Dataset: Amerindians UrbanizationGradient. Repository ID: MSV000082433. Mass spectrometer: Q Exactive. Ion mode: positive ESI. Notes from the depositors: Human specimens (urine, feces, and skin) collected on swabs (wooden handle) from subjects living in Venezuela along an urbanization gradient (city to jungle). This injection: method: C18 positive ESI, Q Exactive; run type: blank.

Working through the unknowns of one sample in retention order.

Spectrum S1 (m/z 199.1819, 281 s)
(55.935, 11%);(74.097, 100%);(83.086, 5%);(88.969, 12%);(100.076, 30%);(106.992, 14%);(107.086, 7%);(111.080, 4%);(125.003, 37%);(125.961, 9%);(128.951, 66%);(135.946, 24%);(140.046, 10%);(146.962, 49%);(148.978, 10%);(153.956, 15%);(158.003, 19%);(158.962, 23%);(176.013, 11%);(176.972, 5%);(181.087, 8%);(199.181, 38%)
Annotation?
Tentative composition C11H23N2O+. The call may need more than this one scan. Much of the strong signal is not assigned to this ion.

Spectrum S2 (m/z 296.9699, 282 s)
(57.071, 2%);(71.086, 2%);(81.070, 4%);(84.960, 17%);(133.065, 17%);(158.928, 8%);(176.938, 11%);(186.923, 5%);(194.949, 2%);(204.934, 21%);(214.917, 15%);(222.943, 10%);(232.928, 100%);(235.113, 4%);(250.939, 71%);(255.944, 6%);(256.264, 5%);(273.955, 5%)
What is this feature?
Likely inorganic or metal-containing ion.

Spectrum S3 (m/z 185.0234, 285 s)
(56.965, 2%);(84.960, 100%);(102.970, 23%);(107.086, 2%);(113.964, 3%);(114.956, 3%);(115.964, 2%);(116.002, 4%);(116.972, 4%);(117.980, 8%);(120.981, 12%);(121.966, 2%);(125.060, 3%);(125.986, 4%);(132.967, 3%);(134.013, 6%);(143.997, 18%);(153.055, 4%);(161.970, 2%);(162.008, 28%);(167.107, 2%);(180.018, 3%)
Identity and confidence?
Likely calcium adduct ion: CaC5H9N2O3+.

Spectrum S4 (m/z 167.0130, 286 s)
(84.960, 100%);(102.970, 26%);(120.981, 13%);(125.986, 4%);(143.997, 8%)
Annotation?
Likely inorganic or metal-containing ion.

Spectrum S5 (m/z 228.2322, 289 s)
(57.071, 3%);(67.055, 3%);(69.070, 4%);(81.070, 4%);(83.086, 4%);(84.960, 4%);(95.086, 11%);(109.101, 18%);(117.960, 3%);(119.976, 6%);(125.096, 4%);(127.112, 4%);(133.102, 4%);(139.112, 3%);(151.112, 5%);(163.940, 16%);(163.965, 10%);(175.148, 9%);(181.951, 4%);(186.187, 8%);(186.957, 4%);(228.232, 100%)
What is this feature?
Tentative composition C14H30NO+.

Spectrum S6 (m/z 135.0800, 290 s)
(71.029, 12%);(79.055, 5%) "C6H7+ (C3H4O lost)";(80.035, 3%);(91.054, 10%) "C7H7+ (C2H4O lost)";(105.070, 11%) "C8H9+ (CH2O lost)";(107.086, 100%) "C8H11+ (CO lost)";(108.089, 4%);(109.065, 8%) "C7H9O+ (C2H2 lost)";(135.081, 14%) "precursor"
Which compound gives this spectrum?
Ion C9H11O+, likely [M+H]+ of C9H10O; structure open. Likely class: Benzene and substituted derivatives.
Ranked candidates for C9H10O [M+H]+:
  3,4-Dimethylbenzaldehyde, Cc1ccc(C=O)cc1C: 0.15
  2,4-Dimethylbenzaldehyde, Cc1ccc(C=O)c(C)c1: 0.07
  3,5-Dimethylbenzaldehyde, Cc1cc(C)cc(C=O)c1: 0.04
  something else: 0.74

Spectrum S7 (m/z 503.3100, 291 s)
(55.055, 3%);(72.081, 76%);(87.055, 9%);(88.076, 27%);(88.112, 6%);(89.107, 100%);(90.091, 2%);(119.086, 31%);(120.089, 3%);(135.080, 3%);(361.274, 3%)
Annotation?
Low-mass fragments fit 119.086 C9H11+, 89.107 C4H13N2+, 88.112 C5H14N+, 88.076 C4H10NO+, 87.055 C3H7N2O+, 72.081 C4H10N+. No formula scored well. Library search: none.

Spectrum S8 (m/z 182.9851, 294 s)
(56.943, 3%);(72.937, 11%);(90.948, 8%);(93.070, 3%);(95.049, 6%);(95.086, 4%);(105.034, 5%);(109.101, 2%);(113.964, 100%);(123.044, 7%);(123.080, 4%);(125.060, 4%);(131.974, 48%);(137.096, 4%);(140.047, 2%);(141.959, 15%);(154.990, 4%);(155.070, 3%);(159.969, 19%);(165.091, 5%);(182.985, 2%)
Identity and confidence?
Likely inorganic or metal-containing ion.

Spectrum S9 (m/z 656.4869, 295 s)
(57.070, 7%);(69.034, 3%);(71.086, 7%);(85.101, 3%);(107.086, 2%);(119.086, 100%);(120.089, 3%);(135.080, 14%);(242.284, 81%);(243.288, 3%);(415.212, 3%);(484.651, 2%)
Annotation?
Low-mass fragments fit 119.086 C9H11+, 71.086 C5H11+, 57.070 C4H9+. Candidate ion formulas, none certain: C40H66NO6+ (81% of fragment height). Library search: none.

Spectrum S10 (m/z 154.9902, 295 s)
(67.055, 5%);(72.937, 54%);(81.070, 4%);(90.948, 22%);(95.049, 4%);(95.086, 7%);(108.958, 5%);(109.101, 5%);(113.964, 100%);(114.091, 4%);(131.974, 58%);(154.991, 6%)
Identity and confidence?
Likely inorganic or metal-containing ion.

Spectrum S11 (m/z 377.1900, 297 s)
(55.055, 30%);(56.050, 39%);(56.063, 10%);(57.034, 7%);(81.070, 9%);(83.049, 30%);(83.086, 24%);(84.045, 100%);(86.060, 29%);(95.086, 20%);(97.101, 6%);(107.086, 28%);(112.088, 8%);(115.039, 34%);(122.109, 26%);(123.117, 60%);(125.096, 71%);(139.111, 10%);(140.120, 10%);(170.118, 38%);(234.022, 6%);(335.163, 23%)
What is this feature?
Low-mass fragments fit 170.118 C9H16NO2+, 123.117 C9H15+, 115.039 C5H7O3+, 107.086 C8H11+, 97.101 C7H13+, 95.086 C7H11+, 86.060 C4H8NO+, 84.045 C4H6NO+, 83.086 C6H11+, 81.070 C6H9+, 57.034 C3H5O+, 56.050 C3H6N+, 55.055 C4H7+. Commonly read as 84.045 (glutamate or glutamine fragment), though other structures fit. Candidate ion formulas, none certain: C20H29N2O3S+ (95% of fragment height). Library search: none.

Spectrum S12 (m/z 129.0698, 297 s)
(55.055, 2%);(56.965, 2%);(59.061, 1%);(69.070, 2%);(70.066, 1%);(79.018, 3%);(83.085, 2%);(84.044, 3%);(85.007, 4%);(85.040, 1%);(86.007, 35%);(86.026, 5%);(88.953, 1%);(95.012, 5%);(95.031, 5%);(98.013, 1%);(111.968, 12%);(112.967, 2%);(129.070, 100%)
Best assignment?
Tentative composition C10H9+.

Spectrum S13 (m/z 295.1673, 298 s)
(91.054, 100%) "C7H7+";(105.034, 16%) "C7H5O+ (C13H18O lost)";(105.070, 6%) "C8H9+ (C12H14O2 lost)";(117.070, 22%) "C9H9+ (C11H14O2 lost)";(119.086, 16%) "C9H11+ (C11H12O2 lost)";(129.070, 40%) "C10H9+ (C10H14O2 lost)";(131.086, 15%) "C10H11+ (C10H12O2 lost)";(133.065, 14%) "C9H9O+ (C11H14O lost)";(141.070, 7%) "C11H9+ (C9H14O2 lost)";(145.065, 7%) "C10H9O+ (C10H14O lost)";(147.081, 6%) "C10H11O+ (C10H12O lost)";(157.100, 5%) "C12H13+ (C8H10O2 lost)";(159.081, 4%);(167.086, 9%) "C13H11+ (C7H12O2 lost)";(204.093, 3%);(205.101, 4%);(217.101, 6%) "C17H13+ (C3H10O2 lost)";(219.117, 27%) "C17H15+ (C3H8O2 lost)";(231.117, 4%) "C18H15+ (C2H8O2 lost)";(235.111, 6%) "C17H15O+ (C3H8O lost)";(245.133, 8%) "C19H17+ (CH6O2 lost)";(263.142, 6%) "C19H19O+ (CH4O lost)"
Identity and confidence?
Tentative composition C20H23O2+.
Ranked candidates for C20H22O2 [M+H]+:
  uab-30, CC(=CC=CC(C)=CC(=O)O)C=C1CCCc2ccccc21: 0.10
  something else: 0.90

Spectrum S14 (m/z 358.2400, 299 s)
(60.045, 6%);(88.076, 5%);(91.054, 100%) "C7H7+";(92.057, 5%);(105.033, 4%) "C7H5O+";(105.070, 4%) "C8H9+";(117.070, 29%) "C9H9+";(119.086, 27%) "C9H11+";(120.089, 4%);(123.116, 4%);(129.070, 60%) "C10H9+";(131.085, 35%) "C10H11+";(133.065, 15%) "C9H9O+";(141.070, 5%) "C11H9+";(145.065, 14%) "C10H9O+";(147.081, 5%) "C10H11O+";(161.096, 19%) "C11H13O+ (C11H19NO2 lost)";(184.073, 8%);(211.036, 4%);(219.119, 8%);(245.133, 6%) "C19H17+ (C3H15NO3 lost)";(340.357, 8%)
Annotation?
Ion C22H32NO3+, likely [M+NH4]+ of C22H28O3; structure open.

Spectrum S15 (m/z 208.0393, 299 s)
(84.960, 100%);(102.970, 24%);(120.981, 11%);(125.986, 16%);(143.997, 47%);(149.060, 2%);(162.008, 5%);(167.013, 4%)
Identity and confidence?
Likely calcium adduct ion: CaC7H10N3O2+.

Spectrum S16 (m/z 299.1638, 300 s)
(57.070, 9%) "C4H9+";(69.070, 7%) "C5H9+";(71.086, 5%) "C5H11+";(81.070, 8%) "C6H9+";(83.086, 8%) "C6H11+";(85.101, 2%);(91.054, 7%) "C7H7+";(93.070, 3%);(95.086, 10%) "C7H11+";(97.101, 9%) "C7H13+";(107.086, 2%);(109.102, 7%) "C8H13+ (C9H11NaO3 lost)";(117.070, 6%) "C9H9+ (C8H15NaO3 lost)";(119.086, 100%) "C9H11+ (C8H13NaO3 lost)";(121.101, 13%) "C9H13+ (C8H11NaO3 lost)";(133.065, 2%);(137.096, 2%);(231.117, 12%);(249.128, 15%);(267.138, 42%);(268.142, 3%);(299.165, 40%) "precursor"
Annotation?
Tentative composition C17H24NaO3+. Another ion of the same compound would help confirm this.

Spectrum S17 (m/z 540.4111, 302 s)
(57.034, 100%) "C3H5O+";(59.050, 27%) "C3H7O+";(81.070, 6%) "C6H9+";(87.044, 2%);(97.065, 5%) "C6H9O+";(99.081, 19%) "C6H11O+";(101.096, 6%) "C6H13O+";(115.075, 15%) "C6H11O2+";(117.091, 8%) "C6H13O2+";(157.123, 44%) "C9H17O2+";(175.133, 2%);(215.164, 3%);(447.347, 5%)
Identity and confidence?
Ion C27H58NO9+, likely [M+NH4]+ of C27H54O9; structure open. Likely class: Organooxygen compounds.
Ranked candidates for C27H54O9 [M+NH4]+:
  C=CCOCC(C)OCC(C)OCC(C)OCC(C)OCC(C)OCC(C)OCC(C)OCC(C)O (in silico): 0.19
  C=CCOC(C)COC(C)COC(C)COC(C)COC(C)COC(C)COC(C)COC(C)CO (in silico): 0.03
  something else: 0.78

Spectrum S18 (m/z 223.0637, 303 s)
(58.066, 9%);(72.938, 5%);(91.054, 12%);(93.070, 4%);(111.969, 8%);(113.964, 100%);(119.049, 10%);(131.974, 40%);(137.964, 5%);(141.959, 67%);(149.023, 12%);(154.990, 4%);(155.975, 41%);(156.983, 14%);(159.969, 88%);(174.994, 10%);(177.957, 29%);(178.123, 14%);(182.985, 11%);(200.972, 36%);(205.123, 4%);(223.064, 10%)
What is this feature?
Likely inorganic or metal-containing ion. A better scan would help confirm this.

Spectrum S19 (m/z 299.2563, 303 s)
(57.070, 42%) "C4H9+";(67.055, 22%) "C5H7+";(69.070, 32%) "C5H9+";(71.086, 42%) "C5H11+";(81.070, 53%) "C6H9+";(83.086, 45%) "C6H11+";(89.060, 19%);(91.054, 18%) "C7H7+";(93.070, 8%) "C7H9+";(95.085, 60%) "C7H11+";(97.101, 40%) "C7H13+";(107.086, 10%) "C8H11+ (C10H24O3 lost)";(109.101, 30%) "C8H13+ (C10H22O3 lost)";(111.117, 8%) "C8H15+ (C10H20O3 lost)";(119.086, 46%) "C9H11+ (C9H24O3 lost)";(121.101, 18%) "C9H13+ (C9H22O3 lost)";(123.117, 29%) "C9H15+ (C9H20O3 lost)";(141.127, 9%) "C9H17O+ (C9H18O2 lost)";(155.142, 9%) "C10H19O+ (C8H16O2 lost)";(245.229, 16%);(267.138, 10%);(282.279, 100%)
Annotation?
Tentative composition C18H35O3+. A better scan would help confirm this.
Ranked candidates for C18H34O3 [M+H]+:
  9-Oxooctadecanoic acid, CCCCCCCCCC(=O)CCCCCCCC(=O)O: 0.30
  10-Oxooctadecanoic acid, CCCCCCCCC(=O)CCCCCCCCC(=O)O: 0.04
  FA 18:1+1O, CCCCCCCCC1OC1CCCCCCCC(=O)O: 0.03
  something else: 0.63

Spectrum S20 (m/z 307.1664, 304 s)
(85.101, 9%) "C6H13+";(91.054, 100%) "C7H7+";(105.034, 37%) "C7H5O+";(105.070, 21%) "C8H9+";(117.070, 61%) "C9H9+ (C10H15NaO2 lost)";(129.070, 88%) "C10H9+ (C9H15NaO2 lost)";(131.086, 26%) "C10H11+ (C9H13NaO2 lost)";(135.080, 11%) "C9H11O+ (C10H13NaO lost)";(137.060, 21%) "C8H9O2+ (C11H15Na lost)";(141.070, 46%) "C11H9+ (C8H15NaO2 lost)";(143.086, 41%) "C11H11+ (C8H13NaO2 lost)";(145.065, 13%) "C10H9O+ (C9H15NaO lost)";(167.086, 13%) "C13H11+ (C6H13NaO2 lost)";(169.102, 17%) "C13H13+ (C6H11NaO2 lost)";(205.102, 25%) "C16H13+ (C3H11NaO2 lost)";(215.086, 9%);(217.101, 25%);(219.118, 15%) "C17H15+ (C2H9NaO2 lost)";(229.100, 17%);(245.132, 17%);(257.133, 20%);(275.142, 19%) "C18H20NaO+ (CH4O lost)"
Best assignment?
Tentative composition C19H24NaO2+. Another ion of the same compound would help confirm this.

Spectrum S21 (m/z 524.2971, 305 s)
(55.055, 5%) "C4H7+";(57.034, 5%) "C3H5O+";(57.070, 6%) "C4H9+";(67.055, 5%) "C5H7+";(69.070, 12%) "C5H9+";(71.086, 3%);(81.070, 9%) "C6H9+";(83.086, 10%) "C6H11+";(85.101, 3%);(88.040, 5%) "C3H6NO2+";(93.070, 3%);(95.086, 11%) "C7H11+";(97.101, 10%) "C7H13+";(107.086, 4%);(109.101, 6%) "C8H13+";(111.117, 2%);(121.101, 8%) "C9H13+";(135.117, 8%) "C10H15+";(184.074, 10%) "C5H15NO4P+";(339.290, 100%) "C21H39O3+ (C3H8NO6P lost)";(340.294, 6%);(352.285, 3%)
What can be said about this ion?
Ion C24H47NO9P+, likely [M+H]+ of C24H46NO9P; structure open. Likely class: Glycerophospholipids.

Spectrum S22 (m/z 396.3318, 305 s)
(57.070, 36%) "C4H9+";(71.086, 41%) "C5H11+";(73.065, 4%);(83.086, 10%) "C6H11+";(85.101, 46%) "C6H13+";(89.060, 100%) "C4H9O2+";(99.117, 4%);(133.086, 69%) "C6H13O3+";(141.164, 4%) "C10H21+";(151.097, 6%) "C6H15O4+";(177.112, 11%) "C8H17O4+";(229.216, 4%);(239.149, 31%) "C10H23O6+ (C10H23N lost)";(379.307, 45%) "C20H43O6+ (NH3 lost)"
Best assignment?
Tentatively 2-[2-[2-[2-(2-decoxyethoxy)ethoxy]ethoxy]ethoxy]ethanol, CCCCCCCCCCOCCOCCOCCOCCOCCO or a related isomer (C20H42O6, [M+NH4]+). Likely class: Organooxygen compounds.
Ranked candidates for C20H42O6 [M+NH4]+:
  2-[2-[2-[2-(2-decoxyethoxy)ethoxy]ethoxy]ethoxy]ethanol, CCCCCCCCCCOCCOCCOCCOCCOCCO: 0.53
  CCCCC(C)CCCCOCCOCCOCCOCCOCCO: 0.06
  CCCCCCC(C)CCOCCOCCOCCOCCOCCO: 0.05
  CC(C)CCCCCCCOCCOCCOCCOCCOCCO: 0.04
  CCCCCC(C)CCCOCCOCCOCCOCCOCCO: 0.04
  something else: 0.28
